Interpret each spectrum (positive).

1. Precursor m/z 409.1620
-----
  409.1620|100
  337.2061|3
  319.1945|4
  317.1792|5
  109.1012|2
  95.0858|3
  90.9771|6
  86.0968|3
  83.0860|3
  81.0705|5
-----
By mass alone: 109.1012 C8H13+, 95.0858 C7H11+, 86.0968 C5H12N+, 83.0860 C6H11+, 81.0705 C6H9+. Commonly read as 86.0968 (leucine or isoleucine immonium), though other structures fit. The spectrum may be mixed. Observed at 10.7 min. Collision energy 40.

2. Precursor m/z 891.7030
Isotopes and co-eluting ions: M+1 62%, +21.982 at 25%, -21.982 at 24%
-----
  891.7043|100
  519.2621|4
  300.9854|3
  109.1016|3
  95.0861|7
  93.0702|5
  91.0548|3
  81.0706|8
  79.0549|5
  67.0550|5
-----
Ion C55H96NaO7+, likely [M+Na]+ of C55H96O7; structure open. Observed at 10.7 min. Collision energy 40.
Peak formulas, by exact mass: 891.7043: C55H96NaO7+ (precursor); 109.1016: C8H13+; 95.0861: C7H11+; 93.0702: C7H9+; 91.0548: C7H7+; 81.0706: C6H9+; 79.0549: C6H7+; 67.0550: C5H7+

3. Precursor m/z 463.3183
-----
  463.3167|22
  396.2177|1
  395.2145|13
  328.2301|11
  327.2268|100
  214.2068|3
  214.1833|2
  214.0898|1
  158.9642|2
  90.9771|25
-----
Ion formula C29H44NaO3+; adduct and structure open. This ion alone may not settle the call. The spectrum may be mixed. Observed at 10.7 min. Collision energy 40.

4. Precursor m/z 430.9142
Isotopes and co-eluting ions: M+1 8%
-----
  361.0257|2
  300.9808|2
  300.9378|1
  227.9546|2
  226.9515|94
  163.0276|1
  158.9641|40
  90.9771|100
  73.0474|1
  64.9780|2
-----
Reads as inorganic or metal-containing ion. Observed at 10.7 min. Collision energy 40.

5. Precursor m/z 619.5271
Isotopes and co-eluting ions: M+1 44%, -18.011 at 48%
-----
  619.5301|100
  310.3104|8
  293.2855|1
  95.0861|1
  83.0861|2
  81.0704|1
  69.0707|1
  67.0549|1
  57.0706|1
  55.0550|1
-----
By mass alone: 95.0861 C7H11+, 83.0861 C6H11+, 81.0704 C6H9+, 69.0707 C5H9+, 67.0549 C5H7+, 57.0706 C4H9+, 55.0550 C4H7+. Tentative formulas, best first: C34H71N2O7+, score 0.23. Observed at 10.7 min. Collision energy 40.

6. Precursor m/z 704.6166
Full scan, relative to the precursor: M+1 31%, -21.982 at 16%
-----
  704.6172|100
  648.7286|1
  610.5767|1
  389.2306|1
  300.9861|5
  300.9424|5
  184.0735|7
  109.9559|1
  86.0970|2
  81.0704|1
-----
By mass alone: 86.0970 C5H12N+, 81.0704 C6H9+. Observed at 10.6 min. Collision energy 40.

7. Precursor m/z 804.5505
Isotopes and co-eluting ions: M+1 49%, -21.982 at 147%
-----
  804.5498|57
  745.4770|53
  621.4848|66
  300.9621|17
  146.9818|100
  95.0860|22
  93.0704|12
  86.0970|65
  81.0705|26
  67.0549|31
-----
A weak lead: PC 36:4, C44H80NO8P, [M+Na]+. Observed at 10.7 min. Collision energy 40.
Peak formulas, by exact mass: 804.5498: C44H80NNaO8P+ (precursor); 745.4770: C41H71NaO8P+; 146.9818: C2H5NaO4P+; 95.0860: C7H11+; 93.0704: C7H9+; 86.0970: C5H12N+; 81.0705: C6H9+; 67.0549: C5H7+

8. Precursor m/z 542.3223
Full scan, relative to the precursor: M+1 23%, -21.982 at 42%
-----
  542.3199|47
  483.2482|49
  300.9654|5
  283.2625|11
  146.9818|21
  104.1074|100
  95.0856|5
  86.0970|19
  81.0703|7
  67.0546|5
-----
Ion C26H50NNaO7P+, likely [M+Na]+ of C26H50NO7P; structure open. Likely class: Glycerophospholipids. Observed at 10.6 min. Collision energy 40.
Peak formulas, by exact mass: 542.3199: C26H50NNaO7P+ (precursor); 483.2482: C23H41NaO7P+; 146.9818: C2H5NaO4P+; 104.1074: C5H14NO+; 95.0856: C7H11+; 86.0970: C5H12N+; 81.0703: C6H9+; 67.0546: C5H7+

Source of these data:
Organism or sample type: Triticum aestivum
Mass spectrometer: Thermo Q Exactive HF-X Orbitrap
Extract: 80% methanol
Material: grain
Method: positive polarity, C18
Strain: Zhoumai 22
Run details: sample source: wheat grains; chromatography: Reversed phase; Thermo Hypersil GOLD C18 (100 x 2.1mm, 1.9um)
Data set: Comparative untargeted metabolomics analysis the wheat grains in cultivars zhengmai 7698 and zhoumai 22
